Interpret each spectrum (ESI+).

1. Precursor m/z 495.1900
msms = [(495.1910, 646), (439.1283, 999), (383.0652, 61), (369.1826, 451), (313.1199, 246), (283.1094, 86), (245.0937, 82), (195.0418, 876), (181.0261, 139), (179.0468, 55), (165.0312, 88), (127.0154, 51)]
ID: Precursor loses C4H8 to 439.1283. Tentative formulas, best first: C21H37O9P2+ (100% of fragment height). Top candidate: [M+H]+ of C21H36O9P2. Assuming C21H37O9P2+: fragment formulas: 439.1283 C17H29O9P2+, 383.0652 C13H21O9P2+, 369.1826 C19H30O5P+, 313.1199 C15H22O5P+, 283.1094 C14H20O4P+, 245.0937 C11H18O4P+, 195.0418 C6H12O5P+, 181.0261 C5H10O5P+, 179.0468 C6H12O4P+, 165.0312 C5H10O4P+, 127.0154 C2H8O4P+. tR 4.3 min.

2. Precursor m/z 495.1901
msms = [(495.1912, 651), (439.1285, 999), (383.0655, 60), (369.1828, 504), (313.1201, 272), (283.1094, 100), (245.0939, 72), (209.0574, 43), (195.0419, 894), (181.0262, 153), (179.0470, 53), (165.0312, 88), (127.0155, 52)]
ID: Precursor loses C4H8 to 439.1285. Tentative formulas, best first: C21H37O9P2+ (98% of fragment height). Top candidate: [M+H]+ of C21H36O9P2. Assuming C21H37O9P2+: peaks explained: 439.1285 C17H29O9P2+, 383.0655 C13H21O9P2+, 369.1828 C19H30O5P+, 313.1201 C15H22O5P+, 283.1094 C14H20O4P+, 245.0939 C11H18O4P+, 209.0574 C7H14O5P+, 195.0419 C6H12O5P+, 181.0262 C5H10O5P+, 179.0470 C6H12O4P+, 165.0312 C5H10O4P+, 127.0155 C2H8O4P+. tR 4.1 min.

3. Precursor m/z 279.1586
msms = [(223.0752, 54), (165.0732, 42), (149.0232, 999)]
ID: [M+H]+ of C16H22O4; a weak lead is Dibutyl phthalate, CCCCOC(=O)c1ccccc1C(=O)OCCCC or something close to it. Class: Benzene and substituted derivatives. Confidence 0.51. tR 4.6 min.
Structure candidates for C16H22O4 [M+H]+, most likely first: Dibutyl phthalate, CCCCOC(=O)c1ccccc1C(=O)OCCCC 0.51; Diisobutyl phthalate, CC(C)COC(=O)c1ccccc1C(=O)OCC(C)C 0.07; MEHP, CCCCC(CC)COC(=O)c1ccccc1C(=O)O 0.05; none of these 0.37
Peaks: 149.0232 = C8H5O3+

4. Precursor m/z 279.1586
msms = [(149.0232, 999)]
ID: [M+H]+ of C16H22O4; a weak lead is Dibutyl phthalate, CCCCOC(=O)c1ccccc1C(=O)OCCCC or something close to it. Class: Benzene and substituted derivatives. Confidence 0.52. tR 4.3 min.
Structure candidates for C16H22O4 [M+H]+, most likely first: Dibutyl phthalate, CCCCOC(=O)c1ccccc1C(=O)OCCCC 0.52; Diisobutyl phthalate, CC(C)COC(=O)c1ccccc1C(=O)OCC(C)C 0.07; MEHP, CCCCC(CC)COC(=O)c1ccccc1C(=O)O 0.05; none of these 0.36
Peaks: 149.0232 = C8H5O3+

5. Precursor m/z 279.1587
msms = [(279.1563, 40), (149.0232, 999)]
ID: [M+H]+ of C16H22O4; a weak lead is Dibutyl phthalate, CCCCOC(=O)c1ccccc1C(=O)OCCCC or something close to it. Class: Benzene and substituted derivatives. Confidence 0.52. tR 4.1 min.
Structure candidates for C16H22O4 [M+H]+, most likely first: Dibutyl phthalate, CCCCOC(=O)c1ccccc1C(=O)OCCCC 0.52; Diisobutyl phthalate, CC(C)COC(=O)c1ccccc1C(=O)OCC(C)C 0.07; MEHP, CCCCC(CC)COC(=O)c1ccccc1C(=O)O 0.05; none of these 0.36
Peaks: 149.0232 = C8H5O3+; 279.1563 = C16H23O4+ (precursor)

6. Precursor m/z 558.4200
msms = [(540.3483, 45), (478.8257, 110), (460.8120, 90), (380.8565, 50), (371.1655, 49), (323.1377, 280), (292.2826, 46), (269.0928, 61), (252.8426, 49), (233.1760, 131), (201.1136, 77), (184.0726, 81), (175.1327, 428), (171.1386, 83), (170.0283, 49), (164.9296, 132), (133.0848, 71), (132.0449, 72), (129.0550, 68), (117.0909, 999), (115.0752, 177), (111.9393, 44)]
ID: Tentatively PPG (9), CC(O)COC(C)COC(C)COC(C)COC(C)COC(C)COC(C)COC(C)COC(C)CO (C27H56O10, [M+NH4]+). Class: Organooxygen compounds. This scan alone may not settle the call. Confidence 0.61. tR 3.8 min.
Structure candidates for C27H56O10 [M+NH4]+, most likely first: PPG (9), CC(O)COC(C)COC(C)COC(C)COC(C)COC(C)COC(C)COC(C)COC(C)CO 0.61; none of these 0.39
Peaks: 115.0752 = C6H11O2+; 117.0909 = C6H13O2+; 129.0550 = C6H9O3+; 133.0848 = C6H13O3+; 171.1386 = C10H19O2+; 175.1327 = C9H19O3+; 233.1760 = C15H23NO+•

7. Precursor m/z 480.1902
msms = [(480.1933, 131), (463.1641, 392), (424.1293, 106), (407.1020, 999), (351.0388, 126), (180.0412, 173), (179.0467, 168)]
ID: Precursor loses NH3 to 463.1641, C4H8 to 424.1293. tR 4.4 min.

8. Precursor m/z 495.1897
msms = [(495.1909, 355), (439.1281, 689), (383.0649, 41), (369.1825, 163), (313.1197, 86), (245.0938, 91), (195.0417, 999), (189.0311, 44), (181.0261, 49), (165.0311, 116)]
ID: Precursor loses C4H8 to 439.1281. Tentative formulas, best first: C21H37O9P2+ (100% of fragment height). Top candidate: [M+H]+ of C21H36O9P2. Assuming C21H37O9P2+: peaks explained: 439.1281 C17H29O9P2+, 383.0649 C13H21O9P2+, 369.1825 C19H30O5P+, 313.1197 C15H22O5P+, 245.0938 C11H18O4P+, 195.0417 C6H12O5P+, 189.0311 C7H10O4P+, 181.0261 C5H10O5P+, 165.0311 C5H10O4P+. tR 4.6 min.

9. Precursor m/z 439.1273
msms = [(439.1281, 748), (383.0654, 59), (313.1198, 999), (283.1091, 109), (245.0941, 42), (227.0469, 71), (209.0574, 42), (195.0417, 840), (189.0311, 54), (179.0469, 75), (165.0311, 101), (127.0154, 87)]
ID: Tentative formulas, best first: C23H25ClNaO5+ (100% of fragment height). tR 4.3 min.

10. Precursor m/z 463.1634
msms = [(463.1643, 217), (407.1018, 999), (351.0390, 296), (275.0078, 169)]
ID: Precursor loses C4H8 to 407.1018. Tentative formulas, best first: C20H33O8P2+ (100% of fragment height). tR 4.5 min.

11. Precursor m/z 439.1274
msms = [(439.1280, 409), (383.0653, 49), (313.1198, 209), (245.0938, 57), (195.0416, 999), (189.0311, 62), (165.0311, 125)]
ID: Tentative formulas, best first: C23H25ClNaO5+ (100% of fragment height). tR 4.7 min.

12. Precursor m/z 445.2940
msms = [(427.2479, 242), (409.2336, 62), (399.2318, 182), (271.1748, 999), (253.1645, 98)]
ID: The ion is C27H41O5+. This scan alone may not settle the call. Much of the strong signal is not assigned to this ion. tR 3.7 min.

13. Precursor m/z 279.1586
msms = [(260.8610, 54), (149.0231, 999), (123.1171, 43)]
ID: [M+H]+ of C16H22O4; a weak lead is Dibutyl phthalate, CCCCOC(=O)c1ccccc1C(=O)OCCCC or something close to it. Class: Benzene and substituted derivatives. Confidence 0.51. tR 3.9 min.
Structure candidates for C16H22O4 [M+H]+, most likely first: Dibutyl phthalate, CCCCOC(=O)c1ccccc1C(=O)OCCCC 0.51; Diisobutyl phthalate, CC(C)COC(=O)c1ccccc1C(=O)OCC(C)C 0.07; MEHP, CCCCC(CC)COC(=O)c1ccccc1C(=O)O 0.05; none of these 0.37
Peaks: 123.1171 = C9H15+; 149.0231 = C8H5O3+

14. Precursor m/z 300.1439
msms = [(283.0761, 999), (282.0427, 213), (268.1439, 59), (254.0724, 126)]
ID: Tentative composition C14H22NO6+. This scan alone may not settle the call. Much of the strong signal is not assigned to this ion. tR 4.0 min.

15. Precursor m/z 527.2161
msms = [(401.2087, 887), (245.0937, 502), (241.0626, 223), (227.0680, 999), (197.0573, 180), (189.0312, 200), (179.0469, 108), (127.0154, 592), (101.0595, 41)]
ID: Ion C22H41O10P2+, likely [M+H]+ of C22H40O10P2; structure open. Confidence 0.81. tR 3.9 min.
Structure candidates for C22H40O10P2 [M+H]+, most likely first: COP(=O)(OC)OCC(CO)(CO)COP(=O)(OC)Oc1ccc(C(C)(C)C)cc1C(C)(C)C (in silico) 0.14; none of these 0.86
Peaks: 101.0595 = C5H9O2+; 127.0154 = C2H8O4P+; 179.0469 = C6H12O4P+; 189.0312 = C7H10O4P+; 197.0573 = C6H14O5P+; 227.0680 = C7H16O6P+; 241.0626 = C11H14O4P+; 245.0937 = C11H18O4P+; 401.2087 = C20H34O6P+

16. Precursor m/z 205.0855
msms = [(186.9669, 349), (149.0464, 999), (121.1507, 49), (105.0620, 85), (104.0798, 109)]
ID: Likely siloxane background ion. This scan alone may not settle the call. Confidence 0.93. tR 4.8 min.

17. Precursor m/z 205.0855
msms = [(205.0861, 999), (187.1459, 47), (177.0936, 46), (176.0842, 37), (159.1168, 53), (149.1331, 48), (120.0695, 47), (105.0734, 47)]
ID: Tentative composition C12H13O3+. This scan alone may not settle the call. tR 4.8 min.

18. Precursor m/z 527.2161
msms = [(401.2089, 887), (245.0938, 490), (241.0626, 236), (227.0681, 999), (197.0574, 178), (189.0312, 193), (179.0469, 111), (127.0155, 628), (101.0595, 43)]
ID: Ion C22H41O10P2+, likely [M+H]+ of C22H40O10P2; structure open. Confidence 0.81. tR 4.1 min.
Structure candidates for C22H40O10P2 [M+H]+, most likely first: COP(=O)(OC)OCC(CO)(CO)COP(=O)(OC)Oc1ccc(C(C)(C)C)cc1C(C)(C)C (in silico) 0.14; none of these 0.86
Peaks: 101.0595 = C5H9O2+; 127.0155 = C2H8O4P+; 179.0469 = C6H12O4P+; 189.0312 = C7H10O4P+; 197.0574 = C6H14O5P+; 227.0681 = C7H16O6P+; 241.0626 = C11H14O4P+; 245.0938 = C11H18O4P+; 401.2089 = C20H34O6P+

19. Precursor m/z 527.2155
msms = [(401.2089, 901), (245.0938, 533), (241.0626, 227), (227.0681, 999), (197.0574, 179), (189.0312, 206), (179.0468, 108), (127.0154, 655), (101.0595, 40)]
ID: Ion C22H41O10P2+, likely [M+H]+ of C22H40O10P2; structure open. Confidence 0.81. tR 4.5 min.
Structure candidates for C22H40O10P2 [M+H]+, most likely first: COP(=O)(OC)OCC(CO)(CO)COP(=O)(OC)Oc1ccc(C(C)(C)C)cc1C(C)(C)C (in silico) 0.14; none of these 0.86
Peaks: 101.0595 = C5H9O2+; 127.0154 = C2H8O4P+; 179.0468 = C6H12O4P+; 189.0312 = C7H10O4P+; 197.0574 = C6H14O5P+; 227.0681 = C7H16O6P+; 241.0626 = C11H14O4P+; 245.0938 = C11H18O4P+; 401.2089 = C20H34O6P+

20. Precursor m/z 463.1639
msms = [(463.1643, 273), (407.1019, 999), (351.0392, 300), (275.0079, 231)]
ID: Precursor loses C4H8 to 407.1019. Tentative formulas, best first: C21H27N4O6S+ (100% of fragment height). tR 4.2 min.

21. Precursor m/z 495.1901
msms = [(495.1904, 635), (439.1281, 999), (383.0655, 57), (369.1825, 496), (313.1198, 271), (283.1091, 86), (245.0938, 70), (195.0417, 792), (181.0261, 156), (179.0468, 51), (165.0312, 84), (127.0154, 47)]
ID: Precursor loses C4H8 to 439.1281. Tentative formulas, best first: C21H37O9P2+ (100% of fragment height). Top candidate: [M+H]+ of C21H36O9P2. Assuming C21H37O9P2+: main product ions: 439.1281 C17H29O9P2+, 383.0655 C13H21O9P2+, 369.1825 C19H30O5P+, 313.1198 C15H22O5P+, 283.1091 C14H20O4P+, 245.0938 C11H18O4P+, 195.0417 C6H12O5P+, 181.0261 C5H10O5P+, 179.0468 C6H12O4P+, 165.0312 C5H10O4P+, 127.0154 C2H8O4P+. tR 3.8 min.

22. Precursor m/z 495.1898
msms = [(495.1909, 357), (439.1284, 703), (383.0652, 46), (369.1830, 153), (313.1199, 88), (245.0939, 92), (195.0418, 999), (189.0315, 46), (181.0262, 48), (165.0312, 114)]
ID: Precursor loses C4H8 to 439.1284. Tentative formulas, best first: C21H37O9P2+ (100% of fragment height). Top candidate: [M+H]+ of C21H36O9P2. Assuming C21H37O9P2+: fragments: 439.1284 C17H29O9P2+, 383.0652 C13H21O9P2+, 369.1830 C19H30O5P+, 313.1199 C15H22O5P+, 245.0939 C11H18O4P+, 195.0418 C6H12O5P+, 189.0315 C7H10O4P+, 181.0262 C5H10O5P+, 165.0312 C5H10O4P+. tR 4.8 min.

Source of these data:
Source: Homo sapiens
Instrument: LTQ Velos ETD
Study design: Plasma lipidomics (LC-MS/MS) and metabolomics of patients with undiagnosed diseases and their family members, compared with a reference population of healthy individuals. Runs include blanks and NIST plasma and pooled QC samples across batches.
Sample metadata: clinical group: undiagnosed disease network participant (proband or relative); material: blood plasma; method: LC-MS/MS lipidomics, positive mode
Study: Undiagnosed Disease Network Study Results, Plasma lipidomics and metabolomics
